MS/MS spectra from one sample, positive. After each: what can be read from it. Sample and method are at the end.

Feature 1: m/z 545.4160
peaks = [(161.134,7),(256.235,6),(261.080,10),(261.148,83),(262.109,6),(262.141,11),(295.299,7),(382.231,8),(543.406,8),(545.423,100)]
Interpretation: Best ion formula, uncertain: C32H58NaO5+. Another ion of the same compound would help confirm this. Estimated probability 0.55. RT = 8.9 min

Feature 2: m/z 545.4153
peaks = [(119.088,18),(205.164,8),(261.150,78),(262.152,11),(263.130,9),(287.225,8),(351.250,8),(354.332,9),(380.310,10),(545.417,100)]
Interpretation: Best ion formula, uncertain: C32H58NaO5+. Another ion of the same compound would help confirm this. Estimated probability 0.63. RT = 8.9 min

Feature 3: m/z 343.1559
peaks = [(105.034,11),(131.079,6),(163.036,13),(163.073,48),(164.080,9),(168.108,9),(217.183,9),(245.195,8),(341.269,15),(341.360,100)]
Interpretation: Best ion formula, uncertain: C20H23O5+. A better scan would help confirm this. Some main peaks are unassigned, so the spectrum may be mixed. RT = 8.9 min

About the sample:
Source: Homo sapiens
Mass spectrometer: maXis
Material: skin swab
Extract: 80% methanol
Clinical group: deceased
Method: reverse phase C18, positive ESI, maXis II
Treatment: decomposition of donor body outdoors
Project: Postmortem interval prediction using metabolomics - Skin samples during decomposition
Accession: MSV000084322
